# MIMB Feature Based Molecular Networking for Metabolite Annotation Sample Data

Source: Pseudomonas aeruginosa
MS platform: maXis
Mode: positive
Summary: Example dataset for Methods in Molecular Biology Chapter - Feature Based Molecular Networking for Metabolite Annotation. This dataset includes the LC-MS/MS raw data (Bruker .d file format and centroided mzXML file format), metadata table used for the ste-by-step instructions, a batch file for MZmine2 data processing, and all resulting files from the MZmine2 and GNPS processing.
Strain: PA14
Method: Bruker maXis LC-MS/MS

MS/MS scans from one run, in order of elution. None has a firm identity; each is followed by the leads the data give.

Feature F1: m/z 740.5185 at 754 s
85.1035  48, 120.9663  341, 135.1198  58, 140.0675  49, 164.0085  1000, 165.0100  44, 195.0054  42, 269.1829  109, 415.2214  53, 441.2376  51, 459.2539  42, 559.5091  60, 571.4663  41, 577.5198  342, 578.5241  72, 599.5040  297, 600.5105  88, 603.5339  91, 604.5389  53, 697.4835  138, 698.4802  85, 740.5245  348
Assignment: C39H76NNaO8P+; most likely C39H76NO8P as [M+Na]+. No structure assigned.
Peak assignments: 140.0675: C5H11NNaO2+ | 164.0085: C2H8NNaO4P+ | 415.2214: C19H37NaO6P+ | 441.2376: C21H39NaO6P+ | 603.5339: C37H72NaO4+ | 740.5245: precursor

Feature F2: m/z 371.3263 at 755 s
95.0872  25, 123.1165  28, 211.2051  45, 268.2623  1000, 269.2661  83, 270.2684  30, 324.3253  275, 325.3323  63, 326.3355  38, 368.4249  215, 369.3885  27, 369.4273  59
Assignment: Tentative composition C21H43N2O3+.
Peak assignments: 211.2051: C14H27O+ | 268.2623: C17H34NO+

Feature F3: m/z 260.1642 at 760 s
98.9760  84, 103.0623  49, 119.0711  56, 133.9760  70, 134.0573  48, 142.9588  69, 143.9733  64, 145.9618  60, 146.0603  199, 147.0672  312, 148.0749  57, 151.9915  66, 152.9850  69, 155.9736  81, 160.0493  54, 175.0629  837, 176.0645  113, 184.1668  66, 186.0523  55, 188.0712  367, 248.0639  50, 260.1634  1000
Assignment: Tentatively 2-heptyl-3-hydroxy-4(1H)-Quinolone, CCCCCCCc1nc2ccccc2c(O)c1O or a related isomer (C16H21NO2, [M+H]+). Class: Quinolines and derivatives.
Possible structures for C16H21NO2 [M+H]+ (probability): 2-heptyl-3-hydroxy-4(1H)-Quinolone, CCCCCCCc1nc2ccccc2c(O)c1O: 43% | other: 57%
Peak assignments: 146.0603: C9H8NO+ | 147.0672: C9H9NO+• | 148.0749: C9H10NO+ | 175.0629: C10H9NO2+• | 188.0712: C11H10NO2+ (C5H12 lost) | 260.1634: precursor

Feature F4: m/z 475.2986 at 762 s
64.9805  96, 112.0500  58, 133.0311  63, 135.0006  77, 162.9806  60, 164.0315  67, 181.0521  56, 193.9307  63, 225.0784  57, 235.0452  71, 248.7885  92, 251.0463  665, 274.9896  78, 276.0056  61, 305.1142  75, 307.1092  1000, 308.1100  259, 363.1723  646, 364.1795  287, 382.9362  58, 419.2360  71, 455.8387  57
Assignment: Tentative composition C28H44O4P+. A better scan would help confirm this.
Possible structures for C28H43O4P [M+H]+ (probability): CC(C)(C)CC(C)(C)c1ccc(OP(=O)(O)Oc2ccc(C(C)(C)CC(C)(C)C)cc2)cc1: 22% | bis(4-tert-butylphenyl) 2-ethylhexyl phosphate, CCCCC(CC)COP(=O)(Oc1ccc(C(C)(C)C)cc1)Oc1ccc(C(C)(C)C)cc1: 11% | bis(4-octylphenyl) hydrogen phosphate, CCCCCCCCc1ccc(OP(=O)(O)Oc2ccc(CCCCCCCC)cc2)cc1: 10% | bis[4-(2-methylheptan-2-yl)phenyl] hydrogen phosphate, CCCCCC(C)(C)c1ccc(OP(=O)(O)Oc2ccc(C(C)(C)CCCCC)cc2)cc1: 3% | other: 54%
Peak assignments: 251.0463: C12H12O4P+ | 307.1092: C16H20O4P+ | 363.1723: C20H28O4P+ | 364.1795: C20H29O4P+• | 419.2360: C24H36O4P+ (C4H8 lost)

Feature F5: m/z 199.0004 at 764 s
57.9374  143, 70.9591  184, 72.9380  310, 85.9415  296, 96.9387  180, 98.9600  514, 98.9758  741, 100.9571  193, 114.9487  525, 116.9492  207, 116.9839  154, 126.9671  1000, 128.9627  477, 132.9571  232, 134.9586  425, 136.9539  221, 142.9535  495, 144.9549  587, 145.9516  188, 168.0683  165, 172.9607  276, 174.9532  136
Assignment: Likely inorganic or metal-containing ion.

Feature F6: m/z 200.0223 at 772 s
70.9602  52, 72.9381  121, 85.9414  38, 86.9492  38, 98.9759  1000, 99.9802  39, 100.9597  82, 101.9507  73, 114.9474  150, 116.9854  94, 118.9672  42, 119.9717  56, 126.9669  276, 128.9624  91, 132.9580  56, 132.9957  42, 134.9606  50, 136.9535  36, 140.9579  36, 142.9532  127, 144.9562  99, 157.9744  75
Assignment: Likely inorganic or metal-containing ion.

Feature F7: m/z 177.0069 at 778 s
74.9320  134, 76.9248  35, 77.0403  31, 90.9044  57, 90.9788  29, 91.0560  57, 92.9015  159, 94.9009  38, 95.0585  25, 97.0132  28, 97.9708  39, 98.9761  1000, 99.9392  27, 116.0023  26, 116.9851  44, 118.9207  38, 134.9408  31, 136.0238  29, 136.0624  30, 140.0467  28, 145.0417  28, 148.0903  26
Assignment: Likely inorganic or metal-containing ion.

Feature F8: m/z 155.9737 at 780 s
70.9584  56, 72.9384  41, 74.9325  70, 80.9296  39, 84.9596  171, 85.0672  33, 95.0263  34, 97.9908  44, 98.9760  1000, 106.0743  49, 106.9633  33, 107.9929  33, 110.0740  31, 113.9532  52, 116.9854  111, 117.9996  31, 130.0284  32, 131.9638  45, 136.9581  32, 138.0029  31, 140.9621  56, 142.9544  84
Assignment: Likely inorganic or metal-containing ion.

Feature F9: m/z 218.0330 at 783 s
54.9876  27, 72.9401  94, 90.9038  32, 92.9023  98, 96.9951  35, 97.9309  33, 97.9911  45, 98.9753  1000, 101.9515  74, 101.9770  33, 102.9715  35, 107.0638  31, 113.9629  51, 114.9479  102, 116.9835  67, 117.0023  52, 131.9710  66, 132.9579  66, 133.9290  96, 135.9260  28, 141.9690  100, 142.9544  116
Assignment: Likely inorganic or metal-containing ion.

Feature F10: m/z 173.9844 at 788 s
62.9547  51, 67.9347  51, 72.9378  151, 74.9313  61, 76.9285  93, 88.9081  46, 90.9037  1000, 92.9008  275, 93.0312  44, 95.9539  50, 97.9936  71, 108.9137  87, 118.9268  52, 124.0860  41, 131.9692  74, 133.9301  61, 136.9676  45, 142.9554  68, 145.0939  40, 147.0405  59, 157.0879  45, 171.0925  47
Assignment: Likely inorganic or metal-containing ion.

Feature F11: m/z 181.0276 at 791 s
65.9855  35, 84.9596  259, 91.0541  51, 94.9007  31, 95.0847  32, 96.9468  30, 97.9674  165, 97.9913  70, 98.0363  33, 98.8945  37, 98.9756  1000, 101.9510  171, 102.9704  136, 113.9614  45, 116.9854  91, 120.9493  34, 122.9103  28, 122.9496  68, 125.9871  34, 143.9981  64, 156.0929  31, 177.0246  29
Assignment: Likely inorganic or metal-containing ion.

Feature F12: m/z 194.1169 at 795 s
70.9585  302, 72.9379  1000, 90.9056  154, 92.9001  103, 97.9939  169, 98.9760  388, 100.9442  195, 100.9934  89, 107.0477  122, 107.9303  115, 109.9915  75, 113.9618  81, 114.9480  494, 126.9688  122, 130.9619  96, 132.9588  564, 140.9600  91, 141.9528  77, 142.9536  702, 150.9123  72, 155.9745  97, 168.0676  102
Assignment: Likely inorganic or metal-containing ion.

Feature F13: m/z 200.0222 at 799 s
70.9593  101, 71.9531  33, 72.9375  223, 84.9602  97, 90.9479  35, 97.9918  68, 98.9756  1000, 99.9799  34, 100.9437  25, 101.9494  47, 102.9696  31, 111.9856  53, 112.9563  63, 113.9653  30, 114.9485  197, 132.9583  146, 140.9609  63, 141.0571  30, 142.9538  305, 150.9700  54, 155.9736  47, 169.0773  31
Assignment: Likely inorganic or metal-containing ion.

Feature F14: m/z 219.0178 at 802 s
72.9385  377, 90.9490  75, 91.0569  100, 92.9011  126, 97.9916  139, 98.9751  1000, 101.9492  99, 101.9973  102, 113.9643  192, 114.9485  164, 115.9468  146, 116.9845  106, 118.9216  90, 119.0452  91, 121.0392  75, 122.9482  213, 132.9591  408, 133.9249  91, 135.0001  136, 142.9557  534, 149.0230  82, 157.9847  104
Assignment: Likely inorganic or metal-containing ion.

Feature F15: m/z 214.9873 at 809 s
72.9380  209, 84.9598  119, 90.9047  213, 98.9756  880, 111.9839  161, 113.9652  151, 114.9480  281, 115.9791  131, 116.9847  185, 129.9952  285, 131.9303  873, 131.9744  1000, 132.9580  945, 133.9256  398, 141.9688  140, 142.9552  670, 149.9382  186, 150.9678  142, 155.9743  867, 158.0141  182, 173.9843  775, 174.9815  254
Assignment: Likely inorganic or metal-containing ion.
